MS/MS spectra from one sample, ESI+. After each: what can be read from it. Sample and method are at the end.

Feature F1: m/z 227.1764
- 86.0190 (29)
- 86.0964 (483) = C5H12N+
- 114.0903 (139) = C6H12NO+
- 127.0950 (22)
- 130.0628 (19)
- 154.1587 (151) = C10H20N+
- 162.0617 (27)
- 166.1154 (22)
- 168.1042 (20)
- 182.1552 (260)
- 183.1495 (22) = C10H19N2O+
- 199.1815 (108) = C11H23N2O+
- 227.1762 (1000) = C12H23N2O2+ (precursor)
Annotation: Likely formula C12H22N2O2 ([M+H]+, ion C12H23N2O2+). Likely class: Carboxylic acids and derivatives. This scan alone may not settle the call. tR 2.8 min.
Possible structures for C12H22N2O2 [M+H]+ (probability): 0.30 Cyclo(L-leucyl-leucyl), CC(C)CC1NC(=O)C(CC(C)C)NC1=O; 0.09 Cyclo-(Leu-Ile), CCC(C)C1N=C(O)C(CC(C)C)N=C1O; 0.05 cyclo(L-isoleucyl-isoleucyl), CCC(C)C1NC(=O)C(C(C)CC)NC1=O; 0.56 something else

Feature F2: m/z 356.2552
- 86.0979 (225)
- 98.0951 (99)
- 113.1047 (61)
- 132.1024 (91) = C6H14NO2+
- 140.1441 (48) = C9H18N+
- 151.0903 (52)
- 154.1596 (544) = C10H20N+
- 155.1608 (47)
- 197.1660 (77) = C11H21N2O+
- 211.1816 (151) = C12H23N2O+
- 213.1172 (47)
- 227.1777 (59)
- 239.1759 (262) = C13H23N2O2+
- 240.1835 (52)
- 243.1706 (1000) = C12H23N2O3+
- 244.1740 (165)
- 354.1917 (46)
- 356.2570 (546) = C18H34N3O4+ (precursor)
Annotation: Likely formula C18H33N3O4 ([M+H]+, ion C18H34N3O4+). Likely class: Carboxylic acids and derivatives. tR 2.8 min.

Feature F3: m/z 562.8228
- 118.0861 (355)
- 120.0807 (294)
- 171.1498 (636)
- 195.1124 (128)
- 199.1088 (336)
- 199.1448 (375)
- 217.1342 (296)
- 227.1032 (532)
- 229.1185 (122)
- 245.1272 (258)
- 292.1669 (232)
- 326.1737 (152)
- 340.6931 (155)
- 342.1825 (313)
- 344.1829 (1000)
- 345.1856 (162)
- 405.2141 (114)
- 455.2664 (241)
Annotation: Low-mass fragments fit 171.1498 C9H19N2O+, 120.0807 C8H10N+, 118.0861 C5H12NO2+. Often a marker: 120.0807 (phenylalanine immonium); isomers are possible. No confident formula. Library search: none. tR 2.8 min.

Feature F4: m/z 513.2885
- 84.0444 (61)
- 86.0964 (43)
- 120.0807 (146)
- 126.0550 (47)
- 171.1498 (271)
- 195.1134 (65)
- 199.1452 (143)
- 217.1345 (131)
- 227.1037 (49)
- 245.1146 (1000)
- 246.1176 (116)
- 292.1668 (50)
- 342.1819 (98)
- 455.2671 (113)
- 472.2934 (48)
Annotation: Low-mass fragments fit 171.1498 C9H19N2O+, 120.0807 C8H10N+, 84.0444 C4H6NO+. No confident formula. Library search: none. tR 2.7 min.

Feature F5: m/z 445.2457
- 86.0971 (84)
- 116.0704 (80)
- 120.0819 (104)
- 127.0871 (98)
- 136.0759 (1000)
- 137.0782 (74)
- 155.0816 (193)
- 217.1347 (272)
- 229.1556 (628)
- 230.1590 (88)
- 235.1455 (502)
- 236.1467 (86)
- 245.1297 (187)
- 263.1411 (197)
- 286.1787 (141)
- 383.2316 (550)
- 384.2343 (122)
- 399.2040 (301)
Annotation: Precursor loses C2H6O to 399.2040. Low-mass fragments fit 127.0871 C6H11N2O+, 116.0704 C5H10NO2+, 86.0971 C5H12N+. No confident formula. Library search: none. tR 2.8 min.

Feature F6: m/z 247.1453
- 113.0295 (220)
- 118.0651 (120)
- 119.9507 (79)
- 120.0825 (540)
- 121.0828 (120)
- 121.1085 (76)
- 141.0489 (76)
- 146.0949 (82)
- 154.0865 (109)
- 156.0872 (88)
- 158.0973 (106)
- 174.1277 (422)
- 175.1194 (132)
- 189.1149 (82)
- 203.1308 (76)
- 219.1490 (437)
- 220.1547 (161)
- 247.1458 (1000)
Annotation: Ion formula C14H19N2O2+; adduct and structure open. tR 2.7 min.

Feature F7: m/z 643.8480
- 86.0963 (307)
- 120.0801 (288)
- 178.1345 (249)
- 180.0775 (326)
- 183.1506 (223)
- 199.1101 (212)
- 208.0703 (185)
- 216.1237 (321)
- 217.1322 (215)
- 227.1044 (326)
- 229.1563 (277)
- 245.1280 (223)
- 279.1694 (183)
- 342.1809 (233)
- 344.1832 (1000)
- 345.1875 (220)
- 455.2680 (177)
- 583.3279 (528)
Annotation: Low-mass fragments fit 120.0801 C8H10N+, 86.0963 C5H12N+. Often a marker: 120.0801 (phenylalanine immonium), 86.0963 (leucine or isoleucine immonium); isomers are possible. No confident formula. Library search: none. tR 2.8 min.

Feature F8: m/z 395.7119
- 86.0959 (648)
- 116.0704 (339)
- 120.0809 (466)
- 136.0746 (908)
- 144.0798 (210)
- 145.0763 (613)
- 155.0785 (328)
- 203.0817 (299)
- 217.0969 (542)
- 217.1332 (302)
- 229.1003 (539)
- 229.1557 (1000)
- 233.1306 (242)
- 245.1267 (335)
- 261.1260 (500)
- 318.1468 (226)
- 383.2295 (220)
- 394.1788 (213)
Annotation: Low-mass fragments fit 120.0809 C8H10N+, 116.0704 C5H10NO2+, 86.0959 C5H12N+. Often a marker: 120.0809 (phenylalanine immonium), 86.0959 (leucine or isoleucine immonium); isomers are possible. No confident formula. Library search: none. tR 2.7 min.

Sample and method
Study organism: Escherichia coli
Instrument: maXis 4G
Preparation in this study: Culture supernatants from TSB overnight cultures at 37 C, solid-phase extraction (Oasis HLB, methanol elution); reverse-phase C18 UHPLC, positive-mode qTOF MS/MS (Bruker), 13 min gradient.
Sample: extract: solid-phase extraction, methanol eluate; medium: tryptic soy broth; material: culture supernatant
Data set: AMG Bloom Attack
Tags: bacteria, cultures, bloom
Accession: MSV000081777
